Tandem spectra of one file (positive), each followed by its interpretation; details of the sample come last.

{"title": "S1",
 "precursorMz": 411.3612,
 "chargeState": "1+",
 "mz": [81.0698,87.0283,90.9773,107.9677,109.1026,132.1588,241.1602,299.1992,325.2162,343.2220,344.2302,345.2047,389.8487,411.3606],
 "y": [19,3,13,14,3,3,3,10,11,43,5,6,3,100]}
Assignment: Tentative composition C29H47O+. This scan alone may not settle the call. Observed at 381 s.

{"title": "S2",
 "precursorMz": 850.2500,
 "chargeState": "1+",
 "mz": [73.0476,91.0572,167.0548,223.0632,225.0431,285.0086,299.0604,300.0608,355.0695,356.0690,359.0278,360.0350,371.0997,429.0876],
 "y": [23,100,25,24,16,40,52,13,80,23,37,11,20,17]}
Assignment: Likely siloxane background ion. Observed at 386 s.

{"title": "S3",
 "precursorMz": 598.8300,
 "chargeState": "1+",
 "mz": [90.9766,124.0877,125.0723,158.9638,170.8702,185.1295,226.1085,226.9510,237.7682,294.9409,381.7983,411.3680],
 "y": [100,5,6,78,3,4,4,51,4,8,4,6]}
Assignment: Likely inorganic or metal-containing ion. Observed at 384 s.

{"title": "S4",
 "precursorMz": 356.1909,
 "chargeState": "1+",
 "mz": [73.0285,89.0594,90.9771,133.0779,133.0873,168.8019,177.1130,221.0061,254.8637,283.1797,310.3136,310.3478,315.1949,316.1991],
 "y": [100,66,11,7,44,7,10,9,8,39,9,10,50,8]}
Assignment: Fragments with one fitting formula: 89.0594 C4H9O2+, 73.0285 C3H5O2+. Observed at 390 s.

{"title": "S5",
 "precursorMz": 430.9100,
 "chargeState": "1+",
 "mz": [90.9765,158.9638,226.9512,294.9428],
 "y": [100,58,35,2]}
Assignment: Likely inorganic or metal-containing ion. Observed at 389 s.

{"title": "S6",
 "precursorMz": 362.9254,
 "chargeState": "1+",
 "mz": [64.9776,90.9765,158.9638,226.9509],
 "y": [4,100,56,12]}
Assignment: Likely salt cluster ion: C5H5O10Na6+. Observed at 394 s.

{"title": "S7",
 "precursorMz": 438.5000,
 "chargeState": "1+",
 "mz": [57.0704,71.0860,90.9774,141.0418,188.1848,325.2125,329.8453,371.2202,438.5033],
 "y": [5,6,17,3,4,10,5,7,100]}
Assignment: Fragments with one fitting formula: 71.0860 C5H11+, 57.0704 C4H9+. Observed at 389 s.

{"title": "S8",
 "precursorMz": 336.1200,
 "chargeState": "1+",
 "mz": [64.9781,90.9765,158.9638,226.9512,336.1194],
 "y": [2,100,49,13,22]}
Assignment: Ion formula C18H19NNaO4+; adduct and structure open. Another ion of the same compound would help confirm this. Much of the strong signal is not assigned to this ion. Observed at 392 s.

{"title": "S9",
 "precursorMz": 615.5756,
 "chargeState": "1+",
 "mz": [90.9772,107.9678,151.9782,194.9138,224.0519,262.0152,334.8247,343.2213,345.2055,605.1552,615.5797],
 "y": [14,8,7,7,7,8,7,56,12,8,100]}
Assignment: Ion formula C38H76N2NaO2+; adduct and structure open. Another ion of the same compound would help confirm this. Observed at 393 s.

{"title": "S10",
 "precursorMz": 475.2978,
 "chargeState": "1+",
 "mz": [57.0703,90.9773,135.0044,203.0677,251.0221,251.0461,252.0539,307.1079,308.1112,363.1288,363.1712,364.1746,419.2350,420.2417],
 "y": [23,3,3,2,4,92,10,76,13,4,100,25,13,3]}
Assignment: Ion C28H44O4P+, likely [M+H]+ of C28H43O4P; structure open. Likely class: Organic phosphoric acids and derivatives. Observed at 383 s.
Peaks: 57.0703 C4H9+; 251.0461 C12H12O4P+; 307.1079 C16H20O4P+ (C12H24 lost); 363.1712 C20H28O4P+ (C8H16 lost); 419.2350 C24H36O4P+ (C4H8 lost)
Possible structures for C28H43O4P [M+H]+ (probability): 0.30 bis(2,4-ditert-butylphenyl) hydrogen phosphate, CC(C)(C)c1ccc(OP(=O)(O)Oc2ccc(C(C)(C)C)cc2C(C)(C)C)c(C(C)(C)C)c1; 0.07 bis(2,6-ditert-butylphenyl) hydrogen phosphate, CC(C)(C)c1cccc(C(C)(C)C)c1OP(=O)(O)Oc1c(C(C)(C)C)cccc1C(C)(C)C; 0.04 CC(C)(C)CC(C)(C)c1ccc(OP(=O)(O)Oc2ccc(C(C)(C)CC(C)(C)C)cc2)cc1; 0.03 bis(3,5-ditert-butylphenyl) hydrogen phosphate, CC(C)(C)c1cc(OP(=O)(O)Oc2cc(C(C)(C)C)cc(C(C)(C)C)c2)cc(C(C)(C)C)c1; 0.56 something else

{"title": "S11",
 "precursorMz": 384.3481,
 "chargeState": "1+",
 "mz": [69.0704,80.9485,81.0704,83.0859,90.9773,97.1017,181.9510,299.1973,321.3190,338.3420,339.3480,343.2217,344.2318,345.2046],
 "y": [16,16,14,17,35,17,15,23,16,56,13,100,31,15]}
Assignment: Tentative composition C23H46NO3+. Much of the strong signal is not assigned to this ion. Observed at 388 s.

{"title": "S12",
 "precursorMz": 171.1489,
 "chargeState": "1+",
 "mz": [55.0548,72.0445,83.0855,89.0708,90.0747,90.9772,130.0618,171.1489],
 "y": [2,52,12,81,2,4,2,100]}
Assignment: Ion C9H19N2O+, likely [M+H]+ of C9H18N2O; structure open. Observed at 392 s.
Peaks: 72.0445 C3H6NO+ (C6H13N lost); 83.0855 C6H11+ (C3H8N2O lost); 89.0708 C3H9N2O+ (C6H10 lost); 171.1489 precursor
Possible structures for C9H18N2O [M+H]+ (probability): 0.28 3-Cyclohexyl-1,1-dimethylurea, CN(C)C(=O)NC1CCCCC1; 0.72 something else

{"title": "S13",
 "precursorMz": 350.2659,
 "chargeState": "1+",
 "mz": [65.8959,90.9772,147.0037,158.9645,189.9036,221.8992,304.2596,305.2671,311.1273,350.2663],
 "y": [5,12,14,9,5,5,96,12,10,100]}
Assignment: Tentative composition C21H36NO3+. This scan alone may not settle the call. Observed at 384 s.

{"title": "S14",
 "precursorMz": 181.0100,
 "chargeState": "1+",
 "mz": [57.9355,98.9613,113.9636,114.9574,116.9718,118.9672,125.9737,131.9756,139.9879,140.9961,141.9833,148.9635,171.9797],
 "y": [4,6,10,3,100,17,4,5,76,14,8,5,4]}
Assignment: Likely inorganic or metal-containing ion. This scan alone may not settle the call. Observed at 381 s.

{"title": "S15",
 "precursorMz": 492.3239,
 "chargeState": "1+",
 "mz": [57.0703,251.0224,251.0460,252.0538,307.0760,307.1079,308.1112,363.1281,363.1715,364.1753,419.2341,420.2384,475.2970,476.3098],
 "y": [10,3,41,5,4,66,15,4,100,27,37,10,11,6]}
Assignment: Tentatively bis(2,4-ditert-butylphenyl) hydrogen phosphate, CC(C)(C)c1ccc(OP(=O)(O)Oc2ccc(C(C)(C)C)cc2C(C)(C)C)c(C(C)(C)C)c1 (C28H43O4P, [M+NH4]+). Likely class: Organic phosphoric acids and derivatives. Observed at 383 s.
Peaks: 57.0703 C4H9+; 251.0460 C12H12O4P+; 307.1079 C16H20O4P+ (C12H27N lost); 363.1715 C20H28O4P+ (C8H19N lost); 419.2341 C24H36O4P+ (C4H11N lost); 475.2970 C28H44O4P+ (NH3 lost)
Possible structures for C28H43O4P [M+NH4]+ (probability): 0.64 bis(2,4-ditert-butylphenyl) hydrogen phosphate, CC(C)(C)c1ccc(OP(=O)(O)Oc2ccc(C(C)(C)C)cc2C(C)(C)C)c(C(C)(C)C)c1; 0.04 bis(2,6-ditert-butylphenyl) hydrogen phosphate, CC(C)(C)c1cccc(C(C)(C)C)c1OP(=O)(O)Oc1c(C(C)(C)C)cccc1C(C)(C)C; 0.03 bis(3,5-ditert-butylphenyl) hydrogen phosphate, CC(C)(C)c1cc(OP(=O)(O)Oc2cc(C(C)(C)C)cc(C(C)(C)C)c2)cc(C(C)(C)C)c1; 0.29 something else

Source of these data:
Sample origin: Homo sapiens
Instrument: Q Exactive
Preparation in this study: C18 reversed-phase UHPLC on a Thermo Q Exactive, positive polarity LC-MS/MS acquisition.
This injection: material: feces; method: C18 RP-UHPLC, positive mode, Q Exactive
Title: ONR HumanStudy
